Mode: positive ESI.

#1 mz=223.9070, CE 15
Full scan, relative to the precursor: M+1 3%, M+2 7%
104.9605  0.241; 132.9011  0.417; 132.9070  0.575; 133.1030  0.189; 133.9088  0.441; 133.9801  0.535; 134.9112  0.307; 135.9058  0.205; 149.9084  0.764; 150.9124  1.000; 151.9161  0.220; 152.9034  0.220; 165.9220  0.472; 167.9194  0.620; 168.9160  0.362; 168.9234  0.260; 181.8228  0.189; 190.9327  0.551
Likely inorganic or metal-containing ion. A better scan would help confirm this. Retention time: 14.8 min.

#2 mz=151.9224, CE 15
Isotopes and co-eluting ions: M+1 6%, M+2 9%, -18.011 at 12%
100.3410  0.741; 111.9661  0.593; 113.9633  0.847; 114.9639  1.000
Likely inorganic or metal-containing ion. Retention time: 14.6 min.

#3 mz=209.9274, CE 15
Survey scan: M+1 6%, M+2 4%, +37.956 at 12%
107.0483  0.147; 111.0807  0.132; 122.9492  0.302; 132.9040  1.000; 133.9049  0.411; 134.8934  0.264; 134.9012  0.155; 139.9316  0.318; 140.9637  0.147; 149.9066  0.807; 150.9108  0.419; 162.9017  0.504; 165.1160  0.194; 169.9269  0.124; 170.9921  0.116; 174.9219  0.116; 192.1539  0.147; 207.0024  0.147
Likely inorganic or metal-containing ion. A better scan would help confirm this. Retention time: 15.0 min.

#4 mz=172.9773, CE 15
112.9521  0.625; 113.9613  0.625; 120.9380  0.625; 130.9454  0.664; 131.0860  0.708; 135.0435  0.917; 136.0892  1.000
Likely inorganic or metal-containing ion. A better scan would help confirm this. The spectrum may be mixed. Retention time: 14.7 min.

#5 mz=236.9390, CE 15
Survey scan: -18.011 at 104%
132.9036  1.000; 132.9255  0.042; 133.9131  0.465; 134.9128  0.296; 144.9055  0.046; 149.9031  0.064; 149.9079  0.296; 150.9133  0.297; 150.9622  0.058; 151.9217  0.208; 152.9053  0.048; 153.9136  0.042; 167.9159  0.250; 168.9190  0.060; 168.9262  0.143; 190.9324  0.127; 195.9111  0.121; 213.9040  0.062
Likely inorganic or metal-containing ion. Retention time: 14.6 min.

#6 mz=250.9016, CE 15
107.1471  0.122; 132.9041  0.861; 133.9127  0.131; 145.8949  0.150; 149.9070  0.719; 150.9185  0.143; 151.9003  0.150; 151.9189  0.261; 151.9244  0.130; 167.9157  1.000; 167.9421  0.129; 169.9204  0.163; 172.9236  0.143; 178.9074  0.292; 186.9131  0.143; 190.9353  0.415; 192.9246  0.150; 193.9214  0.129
Likely inorganic or metal-containing ion. The spectrum may be mixed. Retention time: 14.9 min.

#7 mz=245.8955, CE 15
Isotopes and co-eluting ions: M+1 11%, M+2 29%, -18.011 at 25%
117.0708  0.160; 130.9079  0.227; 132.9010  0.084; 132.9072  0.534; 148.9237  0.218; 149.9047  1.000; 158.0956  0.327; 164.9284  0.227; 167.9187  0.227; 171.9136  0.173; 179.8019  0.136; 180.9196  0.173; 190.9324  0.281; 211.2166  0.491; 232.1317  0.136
Likely inorganic or metal-containing ion. A better scan would help confirm this. Retention time: 14.8 min.

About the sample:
MS platform: Waters SYNAPT G2-S
